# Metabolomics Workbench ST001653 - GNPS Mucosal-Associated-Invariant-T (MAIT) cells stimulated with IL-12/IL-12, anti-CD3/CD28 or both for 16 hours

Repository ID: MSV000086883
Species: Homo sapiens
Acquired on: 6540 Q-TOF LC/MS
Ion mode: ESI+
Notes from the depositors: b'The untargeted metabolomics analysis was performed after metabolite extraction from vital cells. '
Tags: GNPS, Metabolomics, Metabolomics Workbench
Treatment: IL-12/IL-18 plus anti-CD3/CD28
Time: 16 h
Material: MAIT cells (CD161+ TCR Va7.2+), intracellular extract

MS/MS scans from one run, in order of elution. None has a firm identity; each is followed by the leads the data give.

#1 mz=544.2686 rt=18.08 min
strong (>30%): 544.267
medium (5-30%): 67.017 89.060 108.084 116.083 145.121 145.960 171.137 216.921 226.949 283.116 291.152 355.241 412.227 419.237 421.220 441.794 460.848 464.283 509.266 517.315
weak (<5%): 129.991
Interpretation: Precursor loses C5H8O4 to 412.227. Fragments with one fitting formula: 89.060 C4H9O2+. Commonly read as 89.060 (polyethylene glycol unit), though other structures fit. No formula scored well. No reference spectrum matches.

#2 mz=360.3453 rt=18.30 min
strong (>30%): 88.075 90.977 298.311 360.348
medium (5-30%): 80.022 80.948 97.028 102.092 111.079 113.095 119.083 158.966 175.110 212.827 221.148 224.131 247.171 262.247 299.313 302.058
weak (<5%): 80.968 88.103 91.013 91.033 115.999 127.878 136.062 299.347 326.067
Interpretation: Tentative composition C21H46NO3+. This scan alone may not settle the call.

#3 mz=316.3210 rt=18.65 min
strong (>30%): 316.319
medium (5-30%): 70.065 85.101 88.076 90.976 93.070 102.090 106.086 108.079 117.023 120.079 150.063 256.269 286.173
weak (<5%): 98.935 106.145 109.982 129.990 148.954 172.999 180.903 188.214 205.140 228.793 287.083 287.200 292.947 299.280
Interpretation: Ion C19H42NO2+, likely [M+H]+ of C19H41NO2; structure open.

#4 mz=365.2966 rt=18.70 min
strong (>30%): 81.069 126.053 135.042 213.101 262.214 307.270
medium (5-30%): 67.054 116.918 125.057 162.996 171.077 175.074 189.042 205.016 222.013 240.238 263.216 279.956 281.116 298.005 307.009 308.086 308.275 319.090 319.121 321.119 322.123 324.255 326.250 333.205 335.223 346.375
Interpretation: Fragments with one fitting formula: 81.069 C6H9+, 67.054 C5H7+. No formula scored well. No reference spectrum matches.

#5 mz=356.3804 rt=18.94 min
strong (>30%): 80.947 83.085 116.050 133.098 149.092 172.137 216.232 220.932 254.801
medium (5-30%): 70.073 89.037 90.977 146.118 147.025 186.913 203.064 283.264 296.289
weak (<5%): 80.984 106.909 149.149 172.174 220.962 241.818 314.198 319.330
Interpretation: Fragments with one fitting formula: 149.092 C5H13N2O3+, 146.118 C7H16NO2+, 116.050 C8H6N+, 83.085 C6H11+. No formula scored well. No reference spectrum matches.

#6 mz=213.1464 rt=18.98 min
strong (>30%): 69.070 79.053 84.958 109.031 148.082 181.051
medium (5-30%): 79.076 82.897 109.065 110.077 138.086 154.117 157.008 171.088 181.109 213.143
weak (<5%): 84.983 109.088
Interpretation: No formula scored well. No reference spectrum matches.

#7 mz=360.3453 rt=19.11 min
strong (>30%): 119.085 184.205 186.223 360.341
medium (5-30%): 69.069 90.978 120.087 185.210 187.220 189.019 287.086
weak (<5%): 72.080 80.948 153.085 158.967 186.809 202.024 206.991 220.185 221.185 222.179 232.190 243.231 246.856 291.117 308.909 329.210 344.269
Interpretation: Fragments with one fitting formula: 119.085 C9H11+, 69.069 C5H9+. Tentative formulas, best first: C21H46NO3+ 0.29. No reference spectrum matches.

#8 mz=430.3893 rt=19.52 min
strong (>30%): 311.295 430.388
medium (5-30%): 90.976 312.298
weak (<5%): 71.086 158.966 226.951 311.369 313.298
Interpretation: Tentatively bis(2-hydroxyethyl)-methyl-(2-octadecanoyloxyethyl)azanium, CCCCCCCCCCCCCCCCCC(=O)OCC[N+](C)(CCO)CCO or a related isomer (C25H52NO4, [M]+). Confidence 0.60.
Candidates, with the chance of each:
- 60% bis(2-hydroxyethyl)-methyl-(2-octadecanoyloxyethyl)azanium, CCCCCCCCCCCCCCCCCC(=O)OCC[N+](C)(CCO)CCO as [M]+
- 4% 2-(2-prop-2-enoxyethoxy)ethyl octadecanoate, C=CCOCCOCCOC(=O)CCCCCCCCCCCCCCCCC as [M+NH4]+
- 3% 2-[2-[2-(methylamino)ethoxy]ethoxy]ethyl octadecanoate, CCCCCCCCCCCCCCCCCC(=O)OCCOCCOCCNC as [M+H]+
- 33% none of these
Peak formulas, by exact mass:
- 71.086 = C5H11+
- 311.295 = C20H39O2+
- 430.388 = C25H52NO4+ (precursor)

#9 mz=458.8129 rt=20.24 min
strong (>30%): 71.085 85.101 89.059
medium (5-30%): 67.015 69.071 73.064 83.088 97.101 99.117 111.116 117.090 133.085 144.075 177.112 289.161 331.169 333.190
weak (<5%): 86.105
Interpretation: Fragments with one fitting formula: 111.116 C8H15+, 99.117 C7H15+, 97.101 C7H13+, 89.059 C4H9O2+, 85.101 C6H13+, 71.085 C5H11+. Commonly read as 89.059 (polyethylene glycol unit), though other structures fit. No formula scored well. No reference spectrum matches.

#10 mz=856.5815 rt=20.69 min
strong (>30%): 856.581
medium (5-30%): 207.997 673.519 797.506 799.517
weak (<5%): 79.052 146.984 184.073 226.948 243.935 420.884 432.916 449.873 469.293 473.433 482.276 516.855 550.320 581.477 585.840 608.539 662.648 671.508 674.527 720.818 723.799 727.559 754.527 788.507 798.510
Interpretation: Ion C48H84NNaO8P+, likely [M+Na]+ of C48H84NO8P; structure open. Class: Glycerophospholipids. Confidence 0.77.
Peak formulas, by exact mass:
- 146.984 = C4H4O4P+
- 207.997 = C3H8NNaO6P+
- 797.506 = C45H75NaO8P+ (C3H9N lost)
- 856.581 = C48H84NNaO8P+ (precursor)

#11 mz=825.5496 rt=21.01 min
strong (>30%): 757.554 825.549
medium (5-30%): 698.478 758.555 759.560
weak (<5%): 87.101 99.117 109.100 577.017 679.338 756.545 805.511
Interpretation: Tentative composition C40H82NaO15+. Another ion of the same compound would help confirm this. Much of the strong signal is not assigned to this ion.

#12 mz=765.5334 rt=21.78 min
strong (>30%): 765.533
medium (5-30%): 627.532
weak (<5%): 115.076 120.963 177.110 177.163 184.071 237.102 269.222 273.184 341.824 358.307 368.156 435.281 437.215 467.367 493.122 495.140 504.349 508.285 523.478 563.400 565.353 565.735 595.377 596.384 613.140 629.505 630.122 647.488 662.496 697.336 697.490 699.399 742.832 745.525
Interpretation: Precursor loses HF to 745.525. Fragments with one fitting formula: 115.076 C6H11O2+. No formula scored well. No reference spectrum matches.

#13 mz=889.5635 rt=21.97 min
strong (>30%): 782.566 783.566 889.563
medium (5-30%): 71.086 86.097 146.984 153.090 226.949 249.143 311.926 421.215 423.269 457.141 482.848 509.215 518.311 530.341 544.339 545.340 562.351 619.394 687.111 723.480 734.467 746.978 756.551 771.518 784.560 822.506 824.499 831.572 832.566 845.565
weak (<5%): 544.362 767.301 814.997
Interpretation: Fragments with one fitting formula: 86.097 C5H12N+, 71.086 C5H11+. No formula scored well. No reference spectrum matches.

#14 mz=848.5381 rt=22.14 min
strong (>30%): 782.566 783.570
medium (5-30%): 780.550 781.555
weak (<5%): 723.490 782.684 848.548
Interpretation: Tentative composition C45H80NNaO10P+. Another ion of the same compound would help confirm this. Much of the strong signal is not assigned to this ion.

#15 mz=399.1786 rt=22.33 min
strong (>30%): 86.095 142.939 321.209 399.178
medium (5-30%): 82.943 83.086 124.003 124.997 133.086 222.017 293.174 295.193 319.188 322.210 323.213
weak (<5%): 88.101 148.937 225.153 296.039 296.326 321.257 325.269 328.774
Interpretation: Fragments with one fitting formula: 133.086 C6H13O3+, 83.086 C6H11+. Commonly read as 133.086 (polyethylene glycol unit), though other structures fit. No formula scored well. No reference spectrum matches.

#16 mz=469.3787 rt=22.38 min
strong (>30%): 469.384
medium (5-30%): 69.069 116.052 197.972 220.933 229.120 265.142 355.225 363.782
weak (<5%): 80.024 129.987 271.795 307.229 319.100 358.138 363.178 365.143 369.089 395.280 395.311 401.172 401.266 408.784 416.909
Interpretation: Fragments with one fitting formula: 80.024 C3H2N3+, 69.069 C5H9+. No formula scored well. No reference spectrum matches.
